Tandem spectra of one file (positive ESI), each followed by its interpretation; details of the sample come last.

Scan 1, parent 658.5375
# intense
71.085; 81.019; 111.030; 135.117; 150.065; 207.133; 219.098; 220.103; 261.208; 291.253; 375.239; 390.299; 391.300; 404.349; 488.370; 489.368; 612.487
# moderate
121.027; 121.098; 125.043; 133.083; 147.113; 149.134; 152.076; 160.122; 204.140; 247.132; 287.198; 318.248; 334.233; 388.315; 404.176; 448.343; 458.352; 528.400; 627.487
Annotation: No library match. Formula: undetermined. Fragments with one fitting formula: 135.117 C10H15+, 71.085 C5H11+. RT 11.2 min.

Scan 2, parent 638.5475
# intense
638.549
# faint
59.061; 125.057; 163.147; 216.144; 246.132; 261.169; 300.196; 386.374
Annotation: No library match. Formula: undetermined. Fragments with one fitting formula: 163.147 C12H19+, 59.061 C2H7N2+. RT 12.7 min.

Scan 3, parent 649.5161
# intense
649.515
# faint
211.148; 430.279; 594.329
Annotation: Ion formula probably C38H74KO5+. This ion alone may not settle the call. RT 13.0 min.

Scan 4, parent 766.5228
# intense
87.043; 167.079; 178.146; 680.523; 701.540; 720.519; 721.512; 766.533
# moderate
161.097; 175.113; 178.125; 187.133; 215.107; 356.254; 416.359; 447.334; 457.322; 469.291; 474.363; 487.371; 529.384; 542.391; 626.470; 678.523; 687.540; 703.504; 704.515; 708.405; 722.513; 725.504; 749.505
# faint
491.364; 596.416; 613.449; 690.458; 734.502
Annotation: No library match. Formula: undetermined. Mass differences fit CH2O2 to 720.519, C3H2O3 to 680.523. RT 13.0 min.

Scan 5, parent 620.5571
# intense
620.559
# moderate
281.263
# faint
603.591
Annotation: Ion formula probably C37H75NNaO4+. This ion alone may not settle the call. RT 13.1 min.

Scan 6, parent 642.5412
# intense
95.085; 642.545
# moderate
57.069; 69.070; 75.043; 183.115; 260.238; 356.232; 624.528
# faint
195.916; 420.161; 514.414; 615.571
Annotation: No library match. Formula: undetermined. Mass differences fit H2O to 624.528. Fragments with one fitting formula: 95.085 C7H11+, 69.070 C5H9+. RT 13.2 min.

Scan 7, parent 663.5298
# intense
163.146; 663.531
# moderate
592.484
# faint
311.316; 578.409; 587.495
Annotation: Ion formula probably C39H76KO5+. This ion alone may not settle the call. RT 13.6 min.

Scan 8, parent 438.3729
# intense
69.069 [C5H9+]; 159.118 [C12H15+]
# moderate
57.071 [C4H9+]; 70.073; 83.084; 95.085 [C7H11+]; 107.085 [C8H11+]; 120.088; 253.193; 396.361 [C28H46N+ loss of C2H2O]
# faint
71.085 [C5H11+]; 90.063; 93.070 [C7H9+]; 109.102; 122.096; 136.989; 145.099; 147.111; 152.106 [C9H14NO+]; 185.131; 190.160 [C13H20N+]; 199.144; 255.217; 276.828; 298.269; 309.253; 314.248; 354.321
Annotation: Ion formula probably C30H48NO+. (p = 0.58). RT 13.6 min.

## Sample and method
Organism: Tunicata
Acquired on: 6545 Q-TOF LC/MS
Preparation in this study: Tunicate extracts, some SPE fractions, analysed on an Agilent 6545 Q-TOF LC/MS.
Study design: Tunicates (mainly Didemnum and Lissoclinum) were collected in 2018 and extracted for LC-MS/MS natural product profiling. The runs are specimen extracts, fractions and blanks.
Method: Agilent 6545 Q-TOF LC/MS
Material: tunicate
Title: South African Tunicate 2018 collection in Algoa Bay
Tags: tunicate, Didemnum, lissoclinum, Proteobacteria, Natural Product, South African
